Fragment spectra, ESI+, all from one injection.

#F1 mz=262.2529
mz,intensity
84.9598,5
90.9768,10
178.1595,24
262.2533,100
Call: The ion is C18H32N+. This scan alone may not settle the call. Confidence 0.92. Eluted at 4.9 min.
Annotated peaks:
m/z 178.1595 C12H20N+
m/z 262.2533 precursor

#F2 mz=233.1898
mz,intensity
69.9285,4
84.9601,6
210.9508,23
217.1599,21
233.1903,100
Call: Ion formula probably C16H25O+. This ion alone may not settle the call. Eluted at 5.7 min.

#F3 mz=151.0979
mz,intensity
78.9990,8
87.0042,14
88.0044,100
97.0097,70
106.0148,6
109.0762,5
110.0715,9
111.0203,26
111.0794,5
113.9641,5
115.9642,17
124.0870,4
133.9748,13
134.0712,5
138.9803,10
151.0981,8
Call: Ion formula probably C7H11N4+. The call may need more than this one scan. Some main peaks are unassigned, so the spectrum may be mixed. Eluted at 8.9 min.

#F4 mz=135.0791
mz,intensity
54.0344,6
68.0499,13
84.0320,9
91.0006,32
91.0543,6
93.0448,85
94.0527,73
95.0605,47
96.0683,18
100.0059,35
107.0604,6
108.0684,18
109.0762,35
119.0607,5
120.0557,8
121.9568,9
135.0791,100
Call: Precursor loses HCN to 108.0684. Eluted at 8.9 min.

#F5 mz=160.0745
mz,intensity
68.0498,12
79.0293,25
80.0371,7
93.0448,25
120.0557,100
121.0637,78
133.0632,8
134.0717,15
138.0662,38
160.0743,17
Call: No annotation. Eluted at 9.0 min.

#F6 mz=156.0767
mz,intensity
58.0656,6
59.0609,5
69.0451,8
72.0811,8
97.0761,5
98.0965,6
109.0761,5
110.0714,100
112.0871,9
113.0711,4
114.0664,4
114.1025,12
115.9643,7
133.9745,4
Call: Tentatively histidine, NC(Cc1c[nH]cn1)C(=O)O (C6H9N3O2, [M+H]+). Confidence 0.62. Eluted at 9.0 min.
Ranked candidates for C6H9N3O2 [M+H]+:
histidine, NC(Cc1c[nH]cn1)C(=O)O, p=0.62
other, p=0.38
Annotated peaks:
m/z 58.0656 C3H8N+
m/z 59.0609 C2H7N2+
m/z 69.0451 C3H5N2+
m/z 72.0811 C4H10N+
m/z 97.0761 C5H9N2+
m/z 110.0714 C5H8N3+
m/z 112.0871 C5H10N3+
m/z 113.0711 C5H9N2O+
m/z 114.0664 C4H8N3O+

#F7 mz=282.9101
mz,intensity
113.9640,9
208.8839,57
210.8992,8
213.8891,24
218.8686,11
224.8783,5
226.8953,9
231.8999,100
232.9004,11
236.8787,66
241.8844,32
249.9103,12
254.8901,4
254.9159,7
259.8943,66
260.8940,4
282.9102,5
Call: Likely inorganic or metal-containing ion. Confidence 0.80. Eluted at 9.2 min.

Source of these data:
Species: Rattus norvegicus
Instrument: maXis
Sample: blank or medium control
Material: feces
Method: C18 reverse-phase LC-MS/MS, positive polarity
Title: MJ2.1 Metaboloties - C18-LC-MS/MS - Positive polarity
Tags: MJ2.1 metabolites
